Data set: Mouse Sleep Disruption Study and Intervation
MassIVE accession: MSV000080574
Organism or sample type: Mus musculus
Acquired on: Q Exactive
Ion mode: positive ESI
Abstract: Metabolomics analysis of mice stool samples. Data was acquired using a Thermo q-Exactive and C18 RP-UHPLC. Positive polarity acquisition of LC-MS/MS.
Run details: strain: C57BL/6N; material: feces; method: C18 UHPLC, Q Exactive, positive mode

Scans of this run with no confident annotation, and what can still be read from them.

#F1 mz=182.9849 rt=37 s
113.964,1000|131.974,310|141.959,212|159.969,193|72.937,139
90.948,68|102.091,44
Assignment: Reads as inorganic or metal-containing ion.

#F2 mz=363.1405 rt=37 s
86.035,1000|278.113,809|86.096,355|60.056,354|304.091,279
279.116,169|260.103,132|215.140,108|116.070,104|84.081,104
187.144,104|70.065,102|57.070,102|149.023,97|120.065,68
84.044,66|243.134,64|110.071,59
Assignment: Small ions: 120.065 C4H10NO3+, 116.070 C5H10NO2+, 86.096 C5H12N+, 84.081 C5H10N+, 84.044 C4H6NO+, 70.065 C4H8N+, 57.070 C4H9+.

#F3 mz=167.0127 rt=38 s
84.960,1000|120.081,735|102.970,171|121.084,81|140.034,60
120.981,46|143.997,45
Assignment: Reads as calcium adduct ion (CaC5H7N2O2+).

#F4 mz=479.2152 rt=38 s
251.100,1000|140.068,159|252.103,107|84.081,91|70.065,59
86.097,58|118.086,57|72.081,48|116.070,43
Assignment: Small ions: 118.086 C5H12NO2+, 86.097 C5H12N+, 84.081 C5H10N+, 70.065 C4H8N+.

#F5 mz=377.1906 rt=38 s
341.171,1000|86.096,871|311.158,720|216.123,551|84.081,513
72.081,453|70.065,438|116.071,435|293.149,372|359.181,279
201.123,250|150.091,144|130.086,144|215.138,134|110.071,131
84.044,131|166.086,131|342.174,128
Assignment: Best ion formula, uncertain: C16H29N2O8+. A better scan would help confirm this.
Peak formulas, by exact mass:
  359.181: C16H27N2O7+
  341.171: C16H25N2O6+
  293.149: C15H21N2O4+
  216.123: C10H18NO4+
  215.138: C10H19N2O3+
  201.123: C9H17N2O3+
  166.086: C9H12NO2+
  150.091: C9H12NO+
  130.086: C6H12NO2+
  116.071: C5H10NO2+
  86.096: C5H12N+
  84.081: C5H10N+
  84.044: C4H6NO+
  72.081: C4H10N+
  70.065: C4H8N+

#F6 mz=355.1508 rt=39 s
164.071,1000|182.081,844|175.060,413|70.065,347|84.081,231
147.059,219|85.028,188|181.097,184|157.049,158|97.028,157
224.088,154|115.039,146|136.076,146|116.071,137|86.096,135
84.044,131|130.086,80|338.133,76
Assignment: Best ion formula, uncertain: C16H23N2O7+. A better scan would help confirm this.
Peak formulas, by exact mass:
  182.081: C9H12NO3+
  181.097: C9H13N2O2+
  175.060: C7H11O5+
  164.071: C9H10NO2+
  157.049: C7H9O4+
  136.076: C8H10NO+
  130.086: C6H12NO2+
  116.071: C5H10NO2+
  115.039: C5H7O3+
  97.028: C5H5O2+
  86.096: C5H12N+
  85.028: C4H5O2+
  84.081: C5H10N+
  84.044: C4H6NO+
  70.065: C4H8N+

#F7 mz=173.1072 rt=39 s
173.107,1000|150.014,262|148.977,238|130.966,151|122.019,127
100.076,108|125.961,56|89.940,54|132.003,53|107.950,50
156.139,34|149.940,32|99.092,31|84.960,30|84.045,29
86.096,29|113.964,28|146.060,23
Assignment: Unassigned.

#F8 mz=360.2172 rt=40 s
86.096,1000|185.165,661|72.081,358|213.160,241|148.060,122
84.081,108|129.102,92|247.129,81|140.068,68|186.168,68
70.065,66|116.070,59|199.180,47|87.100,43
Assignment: Small ions: 116.070 C5H10NO2+, 86.096 C5H12N+, 84.081 C5H10N+, 72.081 C4H10N+, 70.065 C4H8N+.

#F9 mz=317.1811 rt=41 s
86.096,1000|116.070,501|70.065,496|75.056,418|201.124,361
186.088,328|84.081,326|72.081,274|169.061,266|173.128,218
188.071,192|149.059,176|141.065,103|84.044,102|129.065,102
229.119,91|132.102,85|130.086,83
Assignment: Likely formula C13H24N4O5 ([M+H]+, ion C13H25N4O5+).
Peak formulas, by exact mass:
  229.119: C10H17N2O4+
  201.124: C9H17N2O3+
  188.071: C11H10NO2+
  186.088: C7H12N3O3+
  173.128: C8H17N2O2+
  169.061: C7H9N2O3+
  149.059: C9H9O2+
  141.065: C6H9N2O2+
  132.102: C6H14NO2+
  130.086: C6H12NO2+
  129.065: C5H9N2O2+
  116.070: C5H10NO2+
  86.096: C5H12N+
  84.081: C5H10N+
  84.044: C4H6NO+
  75.056: C2H7N2O+
  72.081: C4H10N+
  70.065: C4H8N+

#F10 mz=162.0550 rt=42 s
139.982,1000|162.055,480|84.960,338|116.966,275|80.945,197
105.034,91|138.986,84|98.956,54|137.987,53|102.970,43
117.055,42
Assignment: Reads as magnesium adduct ion (MgC3H12N3OS+).

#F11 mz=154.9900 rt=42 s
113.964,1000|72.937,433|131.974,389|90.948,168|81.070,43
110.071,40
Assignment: Reads as inorganic or metal-containing ion.

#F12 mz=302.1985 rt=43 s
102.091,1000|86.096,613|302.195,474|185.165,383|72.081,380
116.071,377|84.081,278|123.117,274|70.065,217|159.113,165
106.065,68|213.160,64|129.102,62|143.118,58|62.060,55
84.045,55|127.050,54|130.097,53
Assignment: Small ions: 123.117 C9H15+, 86.096 C5H12N+, 84.081 C5H10N+, 84.045 C4H6NO+, 72.081 C4H10N+, 70.065 C4H8N+, 62.060 C2H8NO+. Formula candidates: C14H29N3O2P+ (score 0.15, explains 95%).

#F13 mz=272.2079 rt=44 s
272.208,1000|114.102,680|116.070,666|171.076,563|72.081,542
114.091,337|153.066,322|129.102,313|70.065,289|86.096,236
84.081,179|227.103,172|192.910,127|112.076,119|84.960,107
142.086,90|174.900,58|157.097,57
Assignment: Likely formula C12H25N5O2 ([M+H]+, ion C12H26N5O2+). Class: Carboxylic acids and derivatives.
Peak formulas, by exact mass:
  272.208: C12H26N5O2+ (precursor)
  157.097: C7H13N2O2+
  142.086: C7H12NO2+
  129.102: C6H13N2O+
  116.070: C5H10NO2+
  114.102: C5H12N3+
  114.091: C6H12NO+
  112.076: C6H10NO+
  86.096: C5H12N+
  84.081: C5H10N+
  72.081: C4H10N+
  70.065: C4H8N+
Possible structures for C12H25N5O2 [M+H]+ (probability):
  CC(=O)NC(C(=O)NCCCCNC(=N)N)C(C)C (in silico) 0.17
  CCC(C)C(NC=O)C(=O)NCCCCNC(=N)N (in silico) 0.03
  not listed 0.80

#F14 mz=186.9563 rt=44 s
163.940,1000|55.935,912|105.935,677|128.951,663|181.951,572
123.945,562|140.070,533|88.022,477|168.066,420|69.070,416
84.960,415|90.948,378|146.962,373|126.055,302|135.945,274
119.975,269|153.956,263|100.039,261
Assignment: Reads as inorganic or metal-containing ion.

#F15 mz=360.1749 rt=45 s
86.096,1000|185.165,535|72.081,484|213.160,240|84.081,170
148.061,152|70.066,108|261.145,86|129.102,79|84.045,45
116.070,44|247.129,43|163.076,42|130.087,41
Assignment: Best ion formula, uncertain: C15H26N3O7+.
Peak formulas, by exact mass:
  261.145: C11H21N2O5+
  247.129: C10H19N2O5+
  213.160: C11H21N2O2+
  185.165: C10H21N2O+
  163.076: C10H11O2+
  148.061: C5H10NO4+
  130.087: C6H12NO2+
  129.102: C6H13N2O+
  116.070: C5H10NO2+
  86.096: C5H12N+
  84.081: C5H10N+
  84.045: C4H6NO+
  72.081: C4H10N+
  70.066: C4H8N+
